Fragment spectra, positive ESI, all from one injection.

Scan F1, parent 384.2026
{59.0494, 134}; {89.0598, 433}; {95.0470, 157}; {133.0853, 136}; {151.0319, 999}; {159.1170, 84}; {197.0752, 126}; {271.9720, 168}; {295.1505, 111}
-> Low-mass fragments fit 159.1170 C12H15+, 89.0598 C4H9O2+, 59.0494 C3H7O+. Possible markers: 89.0598 (polyethylene glycol unit). It comes off at 56 s.

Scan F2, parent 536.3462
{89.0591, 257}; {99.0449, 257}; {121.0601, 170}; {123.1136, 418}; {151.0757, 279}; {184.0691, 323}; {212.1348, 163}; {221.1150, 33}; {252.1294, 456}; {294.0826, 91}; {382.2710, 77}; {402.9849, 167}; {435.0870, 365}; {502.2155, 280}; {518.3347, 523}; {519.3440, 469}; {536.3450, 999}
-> Neutral losses: H2O to 518.3347. Low-mass fragments fit 99.0449 C5H7O2+, 89.0591 C4H9O2+. Possible markers: 89.0591 (polyethylene glycol unit). It comes off at 63 s.

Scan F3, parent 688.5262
{57.0689, 108} [C4H9+]; {58.0654, 153} [C3H8N+]; {155.1049, 177}; {184.0704, 72}; {199.1459, 262}; {206.0501, 189}; {210.0890, 126} [C7H17NO4P+]; {221.1371, 321}; {265.2543, 148}; {279.2692, 230} [C19H35O+]; {311.2502, 98}; {312.2566, 92}; {325.2730, 999} [C20H37O3+]; {327.2798, 69}; {378.2681, 93}; {547.5107, 97} [C36H67O3+]; {592.3553, 92}; {599.3242, 161}; {629.4761, 43}; {653.3522, 84}; {674.9968, 41}; {688.5253, 73} [C38H75NO7P+ (precursor)]
-> Tentative composition C38H75NO7P+. Likely class: Glycerophospholipids. (p = 0.74). It comes off at 472 s.

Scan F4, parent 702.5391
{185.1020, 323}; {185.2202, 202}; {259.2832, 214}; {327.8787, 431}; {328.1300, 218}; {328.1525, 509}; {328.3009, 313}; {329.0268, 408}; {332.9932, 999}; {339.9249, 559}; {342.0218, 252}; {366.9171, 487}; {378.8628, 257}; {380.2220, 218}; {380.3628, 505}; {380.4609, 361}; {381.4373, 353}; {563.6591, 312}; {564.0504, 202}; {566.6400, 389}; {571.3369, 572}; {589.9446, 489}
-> Tentative composition C39H77NO7P+. A better scan would help confirm this. Much of the strong signal is not assigned to this ion. It comes off at 879 s.

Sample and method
Species: Tunicata
Acquired on: 6545 Q-TOF LC/MS
Preparation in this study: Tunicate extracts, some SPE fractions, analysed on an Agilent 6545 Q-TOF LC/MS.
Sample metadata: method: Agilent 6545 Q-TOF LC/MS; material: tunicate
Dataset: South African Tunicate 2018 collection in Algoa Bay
